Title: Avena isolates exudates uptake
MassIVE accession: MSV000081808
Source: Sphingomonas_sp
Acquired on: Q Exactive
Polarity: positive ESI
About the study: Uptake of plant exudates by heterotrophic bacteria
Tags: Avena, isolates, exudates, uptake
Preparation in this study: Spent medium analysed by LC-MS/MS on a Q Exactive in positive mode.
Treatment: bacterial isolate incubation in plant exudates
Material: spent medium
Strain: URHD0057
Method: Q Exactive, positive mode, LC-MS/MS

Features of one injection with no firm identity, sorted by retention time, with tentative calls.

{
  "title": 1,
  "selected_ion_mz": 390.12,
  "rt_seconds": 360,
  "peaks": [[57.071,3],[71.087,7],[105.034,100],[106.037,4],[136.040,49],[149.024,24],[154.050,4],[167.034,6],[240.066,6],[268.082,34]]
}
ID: Small ions: 71.087 C5H11+. No formula scored well. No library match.

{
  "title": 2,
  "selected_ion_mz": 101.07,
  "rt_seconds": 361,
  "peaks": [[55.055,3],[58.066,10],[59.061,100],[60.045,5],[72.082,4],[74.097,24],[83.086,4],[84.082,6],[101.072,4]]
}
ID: Small ions: 59.061 C2H7N2+, 58.066 C3H8N+. No formula scored well. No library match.

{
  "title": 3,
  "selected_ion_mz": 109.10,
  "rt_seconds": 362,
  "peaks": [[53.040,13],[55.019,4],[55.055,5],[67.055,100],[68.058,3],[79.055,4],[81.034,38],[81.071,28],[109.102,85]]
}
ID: Small ions: 81.071 C6H9+. No formula scored well. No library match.

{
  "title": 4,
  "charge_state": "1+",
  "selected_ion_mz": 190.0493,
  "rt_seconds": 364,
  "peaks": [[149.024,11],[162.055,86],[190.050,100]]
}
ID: No formula scored well. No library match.

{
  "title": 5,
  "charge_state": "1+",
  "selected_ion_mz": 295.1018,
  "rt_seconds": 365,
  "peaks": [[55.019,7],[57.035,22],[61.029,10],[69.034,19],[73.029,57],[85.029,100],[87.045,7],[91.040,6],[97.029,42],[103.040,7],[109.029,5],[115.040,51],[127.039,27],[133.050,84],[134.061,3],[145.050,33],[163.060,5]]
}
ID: Small ions: 115.040 C5H7O3+, 109.029 C6H5O2+, 103.040 C4H7O3+, 91.040 C3H7O3+, 87.045 C4H7O2+, 85.029 C4H5O2+, 73.029 C3H5O2+, 69.034 C4H5O+, 61.029 C2H5O2+, 57.035 C3H5O+, 55.019 C3H3O+. No formula scored well. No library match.

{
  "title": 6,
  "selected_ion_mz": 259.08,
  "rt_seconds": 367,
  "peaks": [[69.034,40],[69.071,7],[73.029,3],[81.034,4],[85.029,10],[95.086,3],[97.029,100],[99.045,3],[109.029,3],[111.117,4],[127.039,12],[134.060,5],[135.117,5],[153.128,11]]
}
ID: Small ions: 85.029 C4H5O2+, 69.071 C5H9+, 69.034 C4H5O+. No formula scored well. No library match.

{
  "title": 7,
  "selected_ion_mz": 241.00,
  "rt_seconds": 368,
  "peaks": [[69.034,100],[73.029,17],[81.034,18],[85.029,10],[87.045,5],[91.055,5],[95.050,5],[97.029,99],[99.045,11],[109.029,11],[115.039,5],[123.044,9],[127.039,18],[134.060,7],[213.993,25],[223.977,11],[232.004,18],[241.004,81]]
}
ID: Small ions: 115.039 C5H7O3+, 85.029 C4H5O2+, 81.034 C5H5O+, 69.034 C4H5O+. No formula scored well. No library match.

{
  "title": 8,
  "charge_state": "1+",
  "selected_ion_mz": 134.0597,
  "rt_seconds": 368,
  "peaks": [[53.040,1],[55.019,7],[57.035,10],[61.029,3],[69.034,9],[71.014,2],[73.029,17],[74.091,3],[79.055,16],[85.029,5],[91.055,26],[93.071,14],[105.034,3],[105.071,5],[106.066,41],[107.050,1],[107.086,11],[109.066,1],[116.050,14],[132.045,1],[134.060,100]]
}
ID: Small ions: 116.050 C8H6N+, 106.066 C7H8N+, 91.055 C7H7+, 79.055 C6H7+, 73.029 C3H5O2+, 69.034 C4H5O+, 61.029 C2H5O2+, 57.035 C3H5O+, 55.019 C3H3O+. No formula scored well. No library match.

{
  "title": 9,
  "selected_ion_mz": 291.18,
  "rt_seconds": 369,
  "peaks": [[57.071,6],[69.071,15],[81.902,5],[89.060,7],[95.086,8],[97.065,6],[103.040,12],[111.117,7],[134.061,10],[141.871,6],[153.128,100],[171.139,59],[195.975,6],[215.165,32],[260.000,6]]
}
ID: Small ions: 111.117 C8H15+, 103.040 C4H7O3+, 95.086 C7H11+, 89.060 C4H9O2+, 69.071 C5H9+, 57.071 C4H9+. No formula scored well. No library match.

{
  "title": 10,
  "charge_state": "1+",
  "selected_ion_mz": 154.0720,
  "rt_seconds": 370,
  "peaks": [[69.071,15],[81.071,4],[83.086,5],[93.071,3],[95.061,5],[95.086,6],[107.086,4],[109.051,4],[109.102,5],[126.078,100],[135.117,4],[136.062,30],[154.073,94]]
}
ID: No formula scored well. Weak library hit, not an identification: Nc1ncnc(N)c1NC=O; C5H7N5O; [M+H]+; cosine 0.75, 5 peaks.

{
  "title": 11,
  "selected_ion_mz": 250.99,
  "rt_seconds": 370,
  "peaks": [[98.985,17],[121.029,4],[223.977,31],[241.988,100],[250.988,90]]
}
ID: Likely inorganic or metal-containing ion. Confidence 0.80.

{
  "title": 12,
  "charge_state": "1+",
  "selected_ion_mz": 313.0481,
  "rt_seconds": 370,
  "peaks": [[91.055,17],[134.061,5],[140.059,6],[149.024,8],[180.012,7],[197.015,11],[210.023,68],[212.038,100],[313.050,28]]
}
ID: Small ions: 91.055 C7H7+. No formula scored well. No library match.

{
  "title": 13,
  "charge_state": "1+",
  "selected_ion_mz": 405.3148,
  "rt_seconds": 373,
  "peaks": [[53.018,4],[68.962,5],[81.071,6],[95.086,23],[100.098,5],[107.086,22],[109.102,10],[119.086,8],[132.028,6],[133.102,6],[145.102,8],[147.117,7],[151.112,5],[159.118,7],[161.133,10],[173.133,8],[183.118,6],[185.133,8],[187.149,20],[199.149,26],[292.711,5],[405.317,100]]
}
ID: Small ions: 161.133 C12H17+, 159.118 C12H15+, 147.117 C11H15+, 145.102 C11H13+, 133.102 C10H13+, 119.086 C9H11+, 109.102 C8H13+, 107.086 C8H11+, 95.086 C7H11+, 81.071 C6H9+. No formula scored well. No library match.

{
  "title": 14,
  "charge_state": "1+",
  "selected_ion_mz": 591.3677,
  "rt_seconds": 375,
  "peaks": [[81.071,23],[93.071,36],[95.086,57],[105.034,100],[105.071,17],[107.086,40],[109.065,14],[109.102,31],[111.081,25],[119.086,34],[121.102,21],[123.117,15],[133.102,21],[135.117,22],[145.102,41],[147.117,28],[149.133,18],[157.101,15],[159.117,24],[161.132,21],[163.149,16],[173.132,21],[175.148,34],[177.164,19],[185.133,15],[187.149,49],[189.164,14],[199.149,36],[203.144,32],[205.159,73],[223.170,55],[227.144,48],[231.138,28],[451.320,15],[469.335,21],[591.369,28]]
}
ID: Small ions: 163.149 C12H19+, 161.132 C12H17+, 159.117 C12H15+, 157.101 C12H13+, 149.133 C11H17+, 147.117 C11H15+, 145.102 C11H13+, 135.117 C10H15+, 133.102 C10H13+, 123.117 C9H15+, 121.102 C9H13+, 119.086 C9H11+, 109.102 C8H13+, 107.086 C8H11+, 105.071 C8H9+, 95.086 C7H11+, 93.071 C7H9+, 81.071 C6H9+. No formula scored well. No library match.

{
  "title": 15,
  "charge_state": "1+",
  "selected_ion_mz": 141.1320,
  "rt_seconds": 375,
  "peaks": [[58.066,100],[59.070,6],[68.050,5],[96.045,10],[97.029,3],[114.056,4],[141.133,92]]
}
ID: No formula scored well. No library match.

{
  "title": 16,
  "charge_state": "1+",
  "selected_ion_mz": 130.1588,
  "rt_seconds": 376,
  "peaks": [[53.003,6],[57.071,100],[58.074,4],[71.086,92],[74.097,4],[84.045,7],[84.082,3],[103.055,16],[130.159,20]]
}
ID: Small ions: 71.086 C5H11+, 57.071 C4H9+. No formula scored well. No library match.
